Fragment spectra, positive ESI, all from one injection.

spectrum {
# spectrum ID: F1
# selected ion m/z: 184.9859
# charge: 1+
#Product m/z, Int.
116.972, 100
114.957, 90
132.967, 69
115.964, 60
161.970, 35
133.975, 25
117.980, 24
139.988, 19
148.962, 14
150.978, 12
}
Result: Reads as inorganic or metal-containing ion. Retention time: 711 s.

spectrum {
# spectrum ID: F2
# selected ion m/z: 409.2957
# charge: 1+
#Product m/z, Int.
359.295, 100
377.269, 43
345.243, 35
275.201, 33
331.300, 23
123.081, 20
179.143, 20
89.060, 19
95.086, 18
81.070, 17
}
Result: The ion is C24H41O5+. Retention time: 661 s.
Fragment ions: m/z 81.070 C6H9+; m/z 95.086 C7H11+; m/z 123.081 C8H11O+; m/z 179.143 C12H19O+; m/z 275.201 C18H27O2+ (loss of C6H14O3); m/z 331.300 C23H39O+ (loss of CH2O4); m/z 345.243 C22H33O3+ (loss of C2H8O2); m/z 377.269 C23H37O4+ (loss of CH4O)

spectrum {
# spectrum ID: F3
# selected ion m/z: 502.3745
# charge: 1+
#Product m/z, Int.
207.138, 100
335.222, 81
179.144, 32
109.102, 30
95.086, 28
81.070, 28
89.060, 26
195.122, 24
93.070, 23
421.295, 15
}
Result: Likely formula C27H48O7 ([M+NH4]+, ion C27H52NO7+). Retention time: 673 s.
Fragment ions: m/z 81.070 C6H9+; m/z 93.070 C7H9+; m/z 95.086 C7H11+; m/z 109.102 C8H13+; m/z 179.144 C12H19O+; m/z 207.138 C13H19O2+; m/z 421.295 C25H41O5+ (loss of C2H11NO2)

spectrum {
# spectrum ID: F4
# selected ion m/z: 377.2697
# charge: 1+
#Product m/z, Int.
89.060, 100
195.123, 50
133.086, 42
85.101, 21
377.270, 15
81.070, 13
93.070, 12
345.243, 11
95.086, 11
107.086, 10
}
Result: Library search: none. Formula: undetermined. Neutral losses: CH4O to 345.243. Small ions: 133.086 C6H13O3+, 107.086 C8H11+, 95.086 C7H11+, 93.070 C7H9+, 89.060 C4H9O2+, 85.101 C6H13+, 81.070 C6H9+. Commonly read as 133.086 (polyethylene glycol unit), 89.060 (polyethylene glycol unit), though other structures fit. Retention time: 661 s.

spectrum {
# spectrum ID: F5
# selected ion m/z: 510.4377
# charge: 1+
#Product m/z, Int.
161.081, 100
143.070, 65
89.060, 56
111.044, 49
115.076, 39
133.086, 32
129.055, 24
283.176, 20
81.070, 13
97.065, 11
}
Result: Likely formula C27H56O7 ([M+NH4]+, ion C27H60NO7+). This scan alone may not settle the call. Retention time: 692 s.
Fragment ions: m/z 81.070 C6H9+; m/z 97.065 C6H9O+; m/z 111.044 C6H7O2+; m/z 115.076 C6H11O2+; m/z 129.055 C6H9O3+; m/z 143.070 C7H11O3+; m/z 161.081 C7H13O4+; m/z 283.176 C12H27O7+
Chance of each structure for C27H56O7 [M+NH4]+: CCCCCCCCCCCCCCCOCCOCCOCCOCCOCCOCCO: 0.22; something else: 0.78

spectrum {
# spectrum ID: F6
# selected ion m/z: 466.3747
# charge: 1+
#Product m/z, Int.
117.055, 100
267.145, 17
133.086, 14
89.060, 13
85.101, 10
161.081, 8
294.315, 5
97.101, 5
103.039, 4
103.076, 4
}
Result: Tentatively CCCCCCCCCCCCCOCCOCCOCCOCCOCC(=O)OC or a related isomer (C24H48O7, [M+NH4]+). Retention time: 674 s.
Fragment ions: m/z 85.101 C6H13+; m/z 97.101 C7H13+; m/z 103.039 C4H7O3+; m/z 117.055 C5H9O3+; m/z 161.081 C7H13O4+; m/z 267.145 C11H23O7+ (loss of C13H29N)
Chance of each structure for C24H48O7 [M+NH4]+: CCCCCCCCCCCCCOCCOCCOCCOCCOCC(=O)OC: 0.60; something else: 0.40

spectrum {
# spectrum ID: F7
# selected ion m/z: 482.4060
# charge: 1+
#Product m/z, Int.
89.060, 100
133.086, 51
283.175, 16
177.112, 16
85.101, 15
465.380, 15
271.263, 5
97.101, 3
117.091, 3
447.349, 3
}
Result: Likely formula C25H52O7 ([M+NH4]+, ion C25H56NO7+). Retention time: 666 s.
Fragment ions: m/z 85.101 C6H13+; m/z 283.175 C12H27O7+ (loss of C13H29N); m/z 465.380 C25H53O7+ (loss of NH3)
Chance of each structure for C25H52O7 [M+NH4]+: CCCCCCCCCCCCCOCCOCCOCCOCCOCCOCCO: 0.27; CCCCCCCCCCCC(C)OCCOCCOCCOCCOCCOCCO (in silico): 0.08; something else: 0.65

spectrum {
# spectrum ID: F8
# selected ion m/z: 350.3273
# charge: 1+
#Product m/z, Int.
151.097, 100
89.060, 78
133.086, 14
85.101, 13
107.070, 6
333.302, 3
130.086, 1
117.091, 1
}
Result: Tentatively 2-[2-(2-tridecoxyethoxy)ethoxy]ethanol, CCCCCCCCCCCCCOCCOCCOCCO or a related isomer (C19H40O4, [M+NH4]+). Class: Organooxygen compounds. Retention time: 666 s.
Fragment ions: m/z 85.101 C6H13+; m/z 107.070 C4H11O3+; m/z 151.097 C6H15O4+ (loss of C13H29N)
Chance of each structure for C19H40O4 [M+NH4]+: 2-[2-(2-tridecoxyethoxy)ethoxy]ethanol, CCCCCCCCCCCCCOCCOCCOCCO: 0.50; 2-[2-(2-tridecan-2-yloxyethoxy)ethoxy]ethanol, CCCCCCCCCCCC(C)OCCOCCOCCO: 0.09; something else: 0.41

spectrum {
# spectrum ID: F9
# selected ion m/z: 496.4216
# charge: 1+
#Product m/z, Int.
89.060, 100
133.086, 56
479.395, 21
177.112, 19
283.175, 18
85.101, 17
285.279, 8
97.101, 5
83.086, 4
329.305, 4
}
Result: Tentatively 3,6,9,12,15,18-Hexaoxadotriacontan-1-ol, CCCCCCCCCCCCCCOCCOCCOCCOCCOCCOCCO or a related isomer (C26H54O7, [M+NH4]+). Class: Organooxygen compounds. Retention time: 680 s.
Fragment ions: m/z 85.101 C6H13+; m/z 97.101 C7H13+; m/z 283.175 C12H27O7+; m/z 479.395 C26H55O7+ (loss of NH3)
Chance of each structure for C26H54O7 [M+NH4]+: 3,6,9,12,15,18-Hexaoxadotriacontan-1-ol, CCCCCCCCCCCCCCOCCOCCOCCOCCOCCOCCO: 0.59; something else: 0.41

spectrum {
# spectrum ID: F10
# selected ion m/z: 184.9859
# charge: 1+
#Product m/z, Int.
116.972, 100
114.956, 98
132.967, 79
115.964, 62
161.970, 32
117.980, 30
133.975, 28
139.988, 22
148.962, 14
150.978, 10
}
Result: Reads as inorganic or metal-containing ion. Retention time: 701 s.

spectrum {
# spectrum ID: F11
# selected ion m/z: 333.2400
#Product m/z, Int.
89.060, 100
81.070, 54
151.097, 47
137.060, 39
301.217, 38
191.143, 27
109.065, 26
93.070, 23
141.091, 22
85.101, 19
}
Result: Best ion formula, uncertain: C21H33O3+. Retention time: 664 s.
Fragment ions: m/z 81.070 C6H9+; m/z 85.101 C6H13+; m/z 93.070 C7H9+; m/z 109.065 C7H9O+; m/z 137.060 C8H9O2+ (loss of C13H24O); m/z 141.091 C8H13O2+ (loss of C13H20O); m/z 191.143 C13H19O+ (loss of C8H14O2); m/z 301.217 C20H29O2+ (loss of CH4O)

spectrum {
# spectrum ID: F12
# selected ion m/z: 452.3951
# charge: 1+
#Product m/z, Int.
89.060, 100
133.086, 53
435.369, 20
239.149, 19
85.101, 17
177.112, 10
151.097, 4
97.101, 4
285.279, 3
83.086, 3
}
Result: Tentatively CCCCCCCCCCCCCCOCCOCCOCCOCCOCCO or a related isomer (C24H50O6, [M+NH4]+). Retention time: 680 s.
Fragment ions: m/z 85.101 C6H13+; m/z 97.101 C7H13+; m/z 151.097 C6H15O4+; m/z 239.149 C10H23O6+; m/z 435.369 C24H51O6+ (loss of NH3)
Chance of each structure for C24H50O6 [M+NH4]+: CCCCCCCCCCCCCCOCCOCCOCCOCCOCCO: 0.54; something else: 0.46

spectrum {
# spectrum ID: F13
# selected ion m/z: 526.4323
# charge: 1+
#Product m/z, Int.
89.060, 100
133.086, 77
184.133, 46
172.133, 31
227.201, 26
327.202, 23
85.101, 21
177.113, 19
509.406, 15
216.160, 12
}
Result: Best ion formula, uncertain: C27H60NO8+. Retention time: 658 s.
Fragment ions: m/z 85.101 C6H13+; m/z 172.133 C9H18NO2+; m/z 184.133 C10H18NO2+; m/z 216.160 C11H22NO3+; m/z 227.201 C14H27O2+; m/z 327.202 C14H31O8+ (loss of C13H29N); m/z 509.406 C27H57O8+ (loss of NH3)

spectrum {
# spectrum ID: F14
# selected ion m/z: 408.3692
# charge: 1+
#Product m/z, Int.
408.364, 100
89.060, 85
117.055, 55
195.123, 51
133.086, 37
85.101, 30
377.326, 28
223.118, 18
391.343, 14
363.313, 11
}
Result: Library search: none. Formula: undetermined. Neutral losses: NH3 to 391.343, CH5N to 377.326. Small ions: 133.086 C6H13O3+, 117.055 C5H9O3+, 89.060 C4H9O2+, 85.101 C6H13+. Commonly read as 133.086 (polyethylene glycol unit), 89.060 (polyethylene glycol unit), though other structures fit. Retention time: 668 s.

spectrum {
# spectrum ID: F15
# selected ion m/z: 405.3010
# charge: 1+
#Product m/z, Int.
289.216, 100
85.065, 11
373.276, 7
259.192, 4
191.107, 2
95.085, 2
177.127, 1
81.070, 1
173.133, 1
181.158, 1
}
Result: Likely formula C25H40O4 ([M+H]+, ion C25H41O4+). Retention time: 717 s.
Fragment ions: m/z 85.065 C5H9O+; m/z 289.216 C19H29O2+ (loss of C6H12O2)

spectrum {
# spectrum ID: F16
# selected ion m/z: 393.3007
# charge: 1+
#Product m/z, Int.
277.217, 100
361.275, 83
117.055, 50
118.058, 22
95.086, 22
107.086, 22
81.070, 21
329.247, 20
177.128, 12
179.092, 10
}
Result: Best ion formula, uncertain: C24H41O4+. Retention time: 689 s.
Fragment ions: m/z 81.070 C6H9+; m/z 95.086 C7H11+; m/z 107.086 C8H11+; m/z 117.055 C5H9O3+; m/z 177.128 C12H17O+; m/z 277.217 C18H29O2+ (loss of C6H12O2); m/z 329.247 C22H33O2+ (loss of C2H8O2)

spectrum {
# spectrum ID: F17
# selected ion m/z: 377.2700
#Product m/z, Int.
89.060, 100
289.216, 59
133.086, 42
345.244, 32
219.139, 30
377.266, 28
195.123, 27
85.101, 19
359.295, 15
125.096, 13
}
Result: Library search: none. Formula: undetermined. Neutral losses: CH4O to 345.244. Small ions: 133.086 C6H13O3+, 125.096 C8H13O+, 89.060 C4H9O2+, 85.101 C6H13+. Commonly read as 133.086 (polyethylene glycol unit), 89.060 (polyethylene glycol unit), though other structures fit. Retention time: 668 s.

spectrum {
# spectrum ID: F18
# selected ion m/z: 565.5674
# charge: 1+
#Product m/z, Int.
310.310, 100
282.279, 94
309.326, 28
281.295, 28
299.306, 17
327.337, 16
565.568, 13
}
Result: [M+H]+ of C36H72N2O2; probably N-[2-(hexadecanoylamino)ethyl]octadecanamide, CCCCCCCCCCCCCCCCCC(=O)NCCNC(=O)CCCCCCCCCCCCCCC or a near isomer. Retention time: 735 s.
Fragment ions: m/z 281.295 C18H37N2+; m/z 282.279 C18H36NO+; m/z 299.306 C18H39N2O+; m/z 309.326 C20H41N2+; m/z 310.310 C20H40NO+; m/z 327.337 C20H43N2O+; m/z 565.568 precursor
Chance of each structure for C36H72N2O2 [M+H]+: N-[2-(hexadecanoylamino)ethyl]octadecanamide, CCCCCCCCCCCCCCCCCC(=O)NCCNC(=O)CCCCCCCCCCCCCCC: 0.73; something else: 0.27

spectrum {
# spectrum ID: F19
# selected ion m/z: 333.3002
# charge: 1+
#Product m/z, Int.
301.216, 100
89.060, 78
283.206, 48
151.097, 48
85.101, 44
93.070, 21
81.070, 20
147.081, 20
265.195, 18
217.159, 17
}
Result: Best ion formula, uncertain: C19H41O4+. Retention time: 654 s.

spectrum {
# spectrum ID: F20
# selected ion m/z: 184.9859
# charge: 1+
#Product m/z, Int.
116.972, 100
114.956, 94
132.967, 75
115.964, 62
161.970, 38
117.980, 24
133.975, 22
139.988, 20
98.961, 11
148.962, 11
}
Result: Reads as inorganic or metal-containing ion. Retention time: 695 s.

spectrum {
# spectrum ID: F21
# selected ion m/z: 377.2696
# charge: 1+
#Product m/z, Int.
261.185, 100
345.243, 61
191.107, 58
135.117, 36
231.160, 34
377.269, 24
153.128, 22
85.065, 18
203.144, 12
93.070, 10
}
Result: Likely formula C23H36O4 ([M+H]+, ion C23H37O4+). Retention time: 687 s.
Fragment ions: m/z 85.065 C5H9O+; m/z 93.070 C7H9+; m/z 135.117 C10H15+; m/z 153.128 C10H17O+; m/z 191.107 C12H15O2+ (loss of C11H22O2); m/z 203.144 C14H19O+ (loss of C9H18O3); m/z 231.160 C12H23O4+ (loss of C11H14); m/z 261.185 C17H25O2+ (loss of C6H12O2); m/z 345.243 C22H33O3+ (loss of CH4O); m/z 377.269 precursor

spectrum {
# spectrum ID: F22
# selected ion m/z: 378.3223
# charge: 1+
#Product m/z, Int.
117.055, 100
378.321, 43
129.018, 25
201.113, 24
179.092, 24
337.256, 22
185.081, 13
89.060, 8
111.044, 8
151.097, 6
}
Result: Likely formula C20H40O5 ([M+NH4]+, ion C20H44NO5+). Retention time: 684 s.
Fragment ions: m/z 111.044 C6H7O2+; m/z 117.055 C5H9O3+; m/z 151.097 C6H15O4+; m/z 179.092 C7H15O5+ (loss of C13H29N); m/z 201.113 C10H17O4+ (loss of C10H27NO); m/z 378.321 precursor
Chance of each structure for C20H40O5 [M+NH4]+: methyl 2-[2-(2-tridecoxyethoxy)ethoxy]acetate, CCCCCCCCCCCCCOCCOCCOCC(=O)OC: 0.32; something else: 0.68

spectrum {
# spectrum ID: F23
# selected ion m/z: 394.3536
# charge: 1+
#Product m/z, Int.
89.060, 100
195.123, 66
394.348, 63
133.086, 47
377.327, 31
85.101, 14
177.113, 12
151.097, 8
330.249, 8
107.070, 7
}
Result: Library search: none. Formula: undetermined. Neutral losses: NH3 to 377.327. Small ions: 151.097 C6H15O4+, 133.086 C6H13O3+, 107.070 C4H11O3+, 89.060 C4H9O2+, 85.101 C6H13+. Commonly read as 133.086 (polyethylene glycol unit), 89.060 (polyethylene glycol unit), though other structures fit. Retention time: 669 s.

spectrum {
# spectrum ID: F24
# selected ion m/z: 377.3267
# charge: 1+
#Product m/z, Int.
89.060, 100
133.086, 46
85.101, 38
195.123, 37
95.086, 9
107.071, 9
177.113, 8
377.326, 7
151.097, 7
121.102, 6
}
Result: Tentatively 2-[2-[2-(2-tridecoxyethoxy)ethoxy]ethoxy]ethanol, CCCCCCCCCCCCCOCCOCCOCCOCCO or a related isomer (C21H44O5, [M+H]+). Class: Organooxygen compounds. Retention time: 654 s.
Fragment ions: m/z 85.101 C6H13+; m/z 95.086 C7H11+; m/z 107.071 C4H11O3+; m/z 121.102 C9H13+; m/z 151.097 C6H15O4+; m/z 195.123 C8H19O5+ (loss of C13H26); m/z 377.326 precursor
Chance of each structure for C21H44O5 [M+H]+: 2-[2-[2-(2-tridecoxyethoxy)ethoxy]ethoxy]ethanol, CCCCCCCCCCCCCOCCOCCOCCOCCO: 0.60; something else: 0.40

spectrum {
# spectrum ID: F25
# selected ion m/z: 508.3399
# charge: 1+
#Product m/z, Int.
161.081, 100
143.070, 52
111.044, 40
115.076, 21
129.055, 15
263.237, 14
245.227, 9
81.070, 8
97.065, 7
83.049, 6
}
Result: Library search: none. Candidate ion formulas, none certain: C25H51NO7P+ (100% of fragment height). Top candidate: [M+H]+ of C25H50NO7P. If C25H51NO7P+: assigned ions: 263.237 C18H31O+, 245.227 C18H29+, 161.081 C7H13O4+, 143.070 C7H11O3+, 129.055 C6H9O3+, 115.076 C6H11O2+, 111.044 C6H7O2+, 97.065 C6H9O+, 83.049 C5H7O+, 81.070 C6H9+. Retention time: 691 s.

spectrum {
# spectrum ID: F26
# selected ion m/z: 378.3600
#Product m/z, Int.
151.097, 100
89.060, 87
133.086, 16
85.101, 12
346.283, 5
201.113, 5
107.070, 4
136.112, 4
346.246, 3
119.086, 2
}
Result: Tentatively 2-[2-(2-pentadecoxyethoxy)ethoxy]ethanol, CCCCCCCCCCCCCCCOCCOCCOCCO or a related isomer (C21H44O4, [M+NH4]+). Class: Organooxygen compounds. Retention time: 693 s.
Fragment ions: m/z 85.101 C6H13+; m/z 107.070 C4H11O3+; m/z 151.097 C6H15O4+
Chance of each structure for C21H44O4 [M+NH4]+: 2-[2-(2-pentadecoxyethoxy)ethoxy]ethanol, CCCCCCCCCCCCCCCOCCOCCOCCO: 0.64; something else: 0.36

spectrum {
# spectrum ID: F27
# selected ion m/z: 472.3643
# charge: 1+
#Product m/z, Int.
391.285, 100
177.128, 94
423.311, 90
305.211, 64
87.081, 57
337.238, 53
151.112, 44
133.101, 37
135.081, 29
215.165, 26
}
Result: Best ion formula, uncertain: C26H50NO6+. Retention time: 677 s.
Fragment ions: m/z 87.081 C5H11O+; m/z 133.101 C10H13+; m/z 135.081 C9H11O+; m/z 151.112 C10H15O+; m/z 177.128 C12H17O+; m/z 215.165 C12H23O3+; m/z 391.285 C24H39O4+ (loss of C2H11NO2); m/z 423.311 C25H43O5+ (loss of CH7NO)

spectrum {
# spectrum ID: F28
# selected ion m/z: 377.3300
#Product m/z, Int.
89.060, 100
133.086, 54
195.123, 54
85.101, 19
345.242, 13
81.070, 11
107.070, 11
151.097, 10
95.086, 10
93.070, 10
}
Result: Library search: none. Formula: undetermined. Small ions: 151.097 C6H15O4+, 133.086 C6H13O3+, 107.070 C4H11O3+, 95.086 C7H11+, 93.070 C7H9+, 89.060 C4H9O2+, 85.101 C6H13+, 81.070 C6H9+. Commonly read as 133.086 (polyethylene glycol unit), 89.060 (polyethylene glycol unit), though other structures fit. Retention time: 661 s.

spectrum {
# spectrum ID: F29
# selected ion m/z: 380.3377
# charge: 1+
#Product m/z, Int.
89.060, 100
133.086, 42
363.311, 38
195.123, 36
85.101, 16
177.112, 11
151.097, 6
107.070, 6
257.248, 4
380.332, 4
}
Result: [M+NH4]+ of C20H42O5; probably 3,6,9,12-Tetraoxatetracosan-1-ol, CCCCCCCCCCCCOCCOCCOCCOCCO or a near isomer. Retention time: 654 s.
Fragment ions: m/z 85.101 C6H13+; m/z 107.070 C4H11O3+; m/z 151.097 C6H15O4+; m/z 195.123 C8H19O5+ (loss of C12H27N); m/z 363.311 C20H43O5+ (loss of NH3)
Chance of each structure for C20H42O5 [M+NH4]+: 3,6,9,12-Tetraoxatetracosan-1-ol, CCCCCCCCCCCCOCCOCCOCCOCCO: 0.83; 2-[2-[2-[2-(3-methylundecoxy)ethoxy]ethoxy]ethoxy]ethanol, CCCCCCCCC(C)CCOCCOCCOCCOCCO: 0.06; something else: 0.11

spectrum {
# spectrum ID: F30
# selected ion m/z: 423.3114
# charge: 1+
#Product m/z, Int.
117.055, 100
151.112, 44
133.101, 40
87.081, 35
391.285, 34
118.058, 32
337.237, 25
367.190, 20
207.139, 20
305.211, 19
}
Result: Likely formula C25H42O5 ([M+H]+, ion C25H43O5+). Retention time: 677 s.
Fragment ions: m/z 87.081 C5H11O+; m/z 117.055 C5H9O3+; m/z 133.101 C10H13+; m/z 151.112 C10H15O+; m/z 207.139 C13H19O2+; m/z 305.211 C19H29O3+ (loss of C6H14O2); m/z 337.237 C20H33O4+ (loss of C5H10O); m/z 391.285 C24H39O4+ (loss of CH4O)

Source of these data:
Source given for the study: environmental samples
MS platform: Q Exactive
Study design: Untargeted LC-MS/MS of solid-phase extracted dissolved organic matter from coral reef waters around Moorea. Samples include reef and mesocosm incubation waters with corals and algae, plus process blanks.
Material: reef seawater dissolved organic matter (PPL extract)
Setting: coral reef, Moorea
Extract: solid-phase extraction (PPL)
Project: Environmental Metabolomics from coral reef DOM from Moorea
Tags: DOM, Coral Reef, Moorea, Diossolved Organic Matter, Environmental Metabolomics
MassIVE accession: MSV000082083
